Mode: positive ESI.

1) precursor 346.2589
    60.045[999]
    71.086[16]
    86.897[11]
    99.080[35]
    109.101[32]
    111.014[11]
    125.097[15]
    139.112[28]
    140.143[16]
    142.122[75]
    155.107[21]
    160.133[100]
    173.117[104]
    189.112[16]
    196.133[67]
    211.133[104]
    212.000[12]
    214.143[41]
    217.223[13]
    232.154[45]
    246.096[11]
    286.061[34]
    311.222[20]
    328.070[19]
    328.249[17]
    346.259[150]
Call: Ion formula probably C18H36NO5+. A better scan would help confirm this. Eluted at 227 s.
Peak assignments: 60.045 C2H6NO+ | 142.122 C8H16NO+ | 160.133 C8H18NO2+ | 173.117 C9H17O3+ | 214.143 C11H20NO3+ | 232.154 C11H22NO4+ | 346.259 C18H36NO5+ (precursor)

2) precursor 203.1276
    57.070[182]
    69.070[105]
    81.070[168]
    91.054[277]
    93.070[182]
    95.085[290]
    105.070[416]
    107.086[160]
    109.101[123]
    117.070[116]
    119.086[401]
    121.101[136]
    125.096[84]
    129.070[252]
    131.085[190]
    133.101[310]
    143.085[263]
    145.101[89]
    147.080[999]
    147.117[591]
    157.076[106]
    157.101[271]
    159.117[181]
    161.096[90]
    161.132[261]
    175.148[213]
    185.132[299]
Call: Ion C10H19O4+, likely [M+H]+ of C10H18O4; structure open. Eluted at 250 s.

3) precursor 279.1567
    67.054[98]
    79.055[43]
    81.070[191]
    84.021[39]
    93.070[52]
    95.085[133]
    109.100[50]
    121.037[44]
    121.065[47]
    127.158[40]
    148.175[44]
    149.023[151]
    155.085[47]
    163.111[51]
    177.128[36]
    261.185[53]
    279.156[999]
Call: Ion formula probably C14H24NaO4+. Another ion of the same compound would help confirm this. Eluted at 250 s.
Peak assignments: 67.054 C5H7+ | 79.055 C6H7+ | 81.070 C6H9+ | 93.070 C7H9+ | 95.085 C7H11+ | 109.100 C8H13+ | 121.065 C8H9O+ | 155.085 C12H11+ | 163.111 C11H15O+ | 177.128 C12H17O+ | 279.156 C14H24NaO4+ (precursor)

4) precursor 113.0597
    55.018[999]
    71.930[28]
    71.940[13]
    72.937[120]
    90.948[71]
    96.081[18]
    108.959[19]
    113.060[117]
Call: The ion is C6H9O2+. A better scan would help confirm this. Eluted at 220 s.
Peak assignments: 55.018 C3H3O+ (C3H6O lost) | 113.060 C6H9O2+ (precursor)
Ranked candidates for C6H10O3 [M+H-H2O]+: 2-hydroxypropyl prop-2-enoate, C=CC(=O)OCC(C)O: 8% | 3-hydroxypropyl prop-2-enoate, C=CC(=O)OCCCO: 3% | not listed: 89%

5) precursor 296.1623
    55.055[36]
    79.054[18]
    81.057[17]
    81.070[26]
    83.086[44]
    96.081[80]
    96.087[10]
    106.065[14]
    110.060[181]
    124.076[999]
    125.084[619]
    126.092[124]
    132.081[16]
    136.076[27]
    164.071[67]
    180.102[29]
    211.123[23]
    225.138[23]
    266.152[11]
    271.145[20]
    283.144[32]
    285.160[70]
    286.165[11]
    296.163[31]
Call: Formula candidates: C12H27NO5P+ (77% of fragment height). Top candidate: [M+H]+ of C12H26NO5P. Assuming C12H27NO5P+: fragment formulas: 164.071 C9H10NO2+, 126.092 C7H12NO+, 124.076 C7H10NO+, 110.060 C6H8NO+, 96.081 C6H10N+, 83.086 C6H11+. Eluted at 231 s.

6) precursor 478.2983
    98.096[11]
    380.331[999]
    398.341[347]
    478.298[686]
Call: Ion formula probably C27H44NO4S+. Eluted at 253 s.
Peak assignments: 380.331 C27H42N+ (H2O4S lost) | 398.341 C27H44NO+ (SO3 lost) | 478.298 C27H44NO4S+ (precursor)

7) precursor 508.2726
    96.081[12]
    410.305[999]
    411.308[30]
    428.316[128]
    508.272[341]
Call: Ion formula probably C27H42NO6S+. Likely class: Steroids and steroid derivatives. Eluted at 239 s.
Peak assignments: 410.305 C27H40NO2+ (H2O4S lost) | 428.316 C27H42NO3+ (SO3 lost) | 508.272 C27H42NO6S+ (precursor)

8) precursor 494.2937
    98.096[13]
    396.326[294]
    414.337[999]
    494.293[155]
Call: Ion C27H44NO5S+, likely [M+H]+ of C27H43NO5S; structure open. Eluted at 237 s.
Peak assignments: 396.326 C27H42NO+ (H2O4S lost) | 414.337 C27H44NO2+ (SO3 lost) | 494.293 C27H44NO5S+ (precursor)
Ranked candidates for C27H43NO5S [M+H]+: CC1CCC2C(C)C3CCC4C(CC5C4CC(=O)C4CC(OS(=O)(=O)O)CCC45C)C3CN2C1 (in silico): 10% | CC1CCC2C(C)C3CCC4C(CC5C4CC(OS(=O)(=O)O)C4CC(=O)CCC45C)C3CN2C1 (in silico): 3% | not listed: 87%

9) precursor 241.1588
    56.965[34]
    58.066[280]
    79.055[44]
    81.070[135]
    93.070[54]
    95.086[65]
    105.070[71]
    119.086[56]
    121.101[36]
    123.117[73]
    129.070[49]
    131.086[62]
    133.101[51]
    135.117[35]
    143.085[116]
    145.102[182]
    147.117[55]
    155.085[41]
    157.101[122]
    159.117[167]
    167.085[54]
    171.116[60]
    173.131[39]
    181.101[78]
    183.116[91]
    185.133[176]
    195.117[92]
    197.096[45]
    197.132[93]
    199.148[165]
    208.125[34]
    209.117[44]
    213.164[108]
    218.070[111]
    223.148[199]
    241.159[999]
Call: Ion formula probably C17H21O+. The call may need more than this one scan. Eluted at 226 s.
Peak assignments: 79.055 C6H7+ | 81.070 C6H9+ | 93.070 C7H9+ | 95.086 C7H11+ | 105.070 C8H9+ | 119.086 C9H11+ | 123.117 C9H15+ | 129.070 C10H9+ | 131.086 C10H11+ | 133.101 C10H13+ | 135.117 C10H15+ | 143.085 C11H11+ (C6H10O lost) | 145.102 C11H13+ (C6H8O lost) | 147.117 C11H15+ (C6H6O lost) | 155.085 C12H11+ (C5H10O lost) | 157.101 C12H13+ (C5H8O lost) | 159.117 C12H15+ (C5H6O lost) | 167.085 C13H11+ (C4H10O lost) | 171.116 C13H15+ (C4H6O lost) | 181.101 C14H13+ (C3H8O lost) | 183.116 C14H15+ (C3H6O lost) | 185.133 C14H17+ (C3H4O lost) | 195.117 C15H15+ (C2H6O lost) | 197.096 C14H13O+ (C3H8 lost) | 197.132 C15H17+ (C2H4O lost) | 199.148 C15H19+ (C2H2O lost) | 208.125 C16H16+• | 213.164 C16H21+ (CO lost) | 223.148 C17H19+ (H2O lost) | 241.159 C17H21O+ (precursor)

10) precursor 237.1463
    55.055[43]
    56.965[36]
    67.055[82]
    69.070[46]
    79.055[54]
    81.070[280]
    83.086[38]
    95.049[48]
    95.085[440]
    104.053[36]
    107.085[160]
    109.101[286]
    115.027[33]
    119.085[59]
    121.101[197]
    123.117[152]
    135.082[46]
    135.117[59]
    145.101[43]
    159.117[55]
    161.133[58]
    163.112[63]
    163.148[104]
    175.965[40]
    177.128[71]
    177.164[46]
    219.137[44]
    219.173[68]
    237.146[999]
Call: Ion C12H22NaO3+, likely [M+Na]+ of C12H22O3; structure open. Eluted at 249 s.
Peak assignments: 55.055 C4H7+ | 67.055 C5H7+ | 69.070 C5H9+ | 79.055 C6H7+ | 81.070 C6H9+ | 83.086 C6H11+ | 95.049 C6H7O+ | 95.085 C7H11+ | 107.085 C8H11+ | 109.101 C8H13+ | 119.085 C9H11+ | 123.117 C9H15+ | 135.117 C10H15+ | 145.101 C11H13+ (CH9NaO3 lost) | 159.117 C12H15+ (H7NaO3 lost) | 161.133 C12H17+ (H5NaO3 lost) | 163.112 C11H15O+ (CH7NaO2 lost) | 163.148 C12H19+ (H3NaO3 lost) | 177.128 C12H17O+ (H5NaO2 lost) | 237.146 C12H22NaO3+ (precursor)

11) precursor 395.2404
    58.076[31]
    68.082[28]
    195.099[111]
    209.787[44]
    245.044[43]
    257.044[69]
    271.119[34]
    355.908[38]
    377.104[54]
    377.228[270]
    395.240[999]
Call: Ion formula probably C20H36NaO6+. Eluted at 226 s.

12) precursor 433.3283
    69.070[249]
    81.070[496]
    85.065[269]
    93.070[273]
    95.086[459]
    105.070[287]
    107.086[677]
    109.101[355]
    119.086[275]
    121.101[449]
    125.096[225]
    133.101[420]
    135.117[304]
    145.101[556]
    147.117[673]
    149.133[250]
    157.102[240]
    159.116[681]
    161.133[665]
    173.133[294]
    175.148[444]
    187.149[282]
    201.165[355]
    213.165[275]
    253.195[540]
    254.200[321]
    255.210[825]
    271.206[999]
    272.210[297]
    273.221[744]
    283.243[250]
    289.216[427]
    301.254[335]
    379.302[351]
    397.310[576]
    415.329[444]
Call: Small ions: 161.133 C12H17+, 159.116 C12H15+, 157.102 C12H13+, 147.117 C11H15+, 145.101 C11H13+, 135.117 C10H15+, 133.101 C10H13+, 125.096 C8H13O+, 119.086 C9H11+, 109.101 C8H13+, 107.086 C8H11+, 105.070 C8H9+, 95.086 C7H11+, 93.070 C7H9+, 85.065 C5H9O+, 81.070 C6H9+, 69.070 C5H9+. Eluted at 250 s.

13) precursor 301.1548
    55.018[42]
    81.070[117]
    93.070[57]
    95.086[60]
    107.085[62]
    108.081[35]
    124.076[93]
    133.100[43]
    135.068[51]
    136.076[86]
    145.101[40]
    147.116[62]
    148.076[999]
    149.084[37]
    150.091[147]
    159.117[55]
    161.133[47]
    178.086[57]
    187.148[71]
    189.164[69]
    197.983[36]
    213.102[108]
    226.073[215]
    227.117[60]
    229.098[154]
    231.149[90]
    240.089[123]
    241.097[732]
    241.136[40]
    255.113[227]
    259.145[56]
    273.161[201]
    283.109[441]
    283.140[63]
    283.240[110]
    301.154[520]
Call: Ion formula probably C17H21N2O3+. Eluted at 214 s.
Peak assignments: 55.018 C3H3O+ | 81.070 C6H9+ | 93.070 C7H9+ | 95.086 C7H11+ | 107.085 C8H11+ | 124.076 C7H10NO+ | 133.100 C10H13+ | 136.076 C8H10NO+ | 145.101 C11H13+ | 147.116 C11H15+ | 148.076 C9H10NO+ | 150.091 C9H12NO+ | 159.117 C12H15+ | 161.133 C12H17+ | 178.086 C10H12NO2+ | 187.148 C14H19+ | 189.164 C14H21+ | 213.102 C13H13N2O+ (C4H8O2 lost) | 226.073 C13H10N2O2+• | 227.117 C14H15N2O+ (C3H6O2 lost) | 229.098 C13H13N2O2+ (C4H8O lost) | 231.149 C14H19N2O+ (C3H2O2 lost) | 240.089 C14H12N2O2+• | 241.097 C14H13N2O2+ (C3H8O lost) | 255.113 C15H15N2O2+ (C2H6O lost) | 259.145 C15H19N2O2+ (C2H2O lost) | 301.154 C17H21N2O3+ (precursor)

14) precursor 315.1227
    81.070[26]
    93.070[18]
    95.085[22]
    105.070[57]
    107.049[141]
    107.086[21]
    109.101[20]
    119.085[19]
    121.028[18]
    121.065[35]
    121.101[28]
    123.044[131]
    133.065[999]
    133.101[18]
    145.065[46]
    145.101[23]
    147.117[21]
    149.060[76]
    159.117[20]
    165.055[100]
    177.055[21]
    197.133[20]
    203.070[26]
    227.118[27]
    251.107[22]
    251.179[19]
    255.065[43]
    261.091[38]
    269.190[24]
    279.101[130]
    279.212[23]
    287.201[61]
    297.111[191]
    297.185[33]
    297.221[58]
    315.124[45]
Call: [M+H]+ of C18H18O5; a weak lead is 6-Hydroxyenterolactone, O=C1OCC(Cc2cccc(O)c2)C1Cc1cc(O)ccc1O or something close to it. Likely class: Furanoid lignans. Eluted at 219 s.
Peak assignments: 105.070 C8H9+ | 107.049 C7H7O+ | 123.044 C7H7O2+ | 133.065 C9H9O+ | 145.065 C10H9O+ | 149.060 C9H9O2+ | 165.055 C9H9O3+ | 255.065 C15H11O4+ (C3H8O lost) | 279.101 C18H15O3+ (2 H2O lost) | 297.111 C18H17O4+ (H2O lost) | 315.124 C18H19O5+ (precursor)
Ranked candidates for C18H18O5 [M+H]+: 5-Hydroxyenterolactone, O=C1OCC(Cc2cccc(O)c2)C1Cc1cc(O)cc(O)c1: 26% | 4'-Hydroxyenterolactone, O=C1OCC(Cc2ccc(O)c(O)c2)C1Cc1cccc(O)c1: 10% | 4-Hydroxyenterolactone, O=C1OCC(Cc2cccc(O)c2)C1Cc1ccc(O)c(O)c1: 8% | 6'-Hydroxyenterolactone, O=C1OCC(Cc2cc(O)ccc2O)C1Cc1cccc(O)c1: 4% | 6-Hydroxyenterolactone, O=C1OCC(Cc2cccc(O)c2)C1Cc1cc(O)ccc1O: 4% | not listed: 48%

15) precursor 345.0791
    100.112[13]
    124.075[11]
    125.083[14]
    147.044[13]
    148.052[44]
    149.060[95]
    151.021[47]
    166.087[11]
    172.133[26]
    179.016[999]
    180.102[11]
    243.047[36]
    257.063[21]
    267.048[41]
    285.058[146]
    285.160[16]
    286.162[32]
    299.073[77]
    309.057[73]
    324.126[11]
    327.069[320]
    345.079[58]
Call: Ion formula probably C18H17O5S+. Eluted at 233 s.
Peak assignments: 149.060 C9H9O2+ | 151.021 C8H7OS+ | 179.016 C9H7O2S+ | 285.058 C16H13O3S+ (C2H4O2 lost) | 299.073 C17H15O3S+ (CH2O2 lost) | 309.057 C18H13O3S+ (2 H2O lost) | 327.069 C18H15O4S+ (H2O lost) | 345.079 C18H17O5S+ (precursor)

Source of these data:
Source given for the study: environmental samples
Instrument: Q Exactive
Method: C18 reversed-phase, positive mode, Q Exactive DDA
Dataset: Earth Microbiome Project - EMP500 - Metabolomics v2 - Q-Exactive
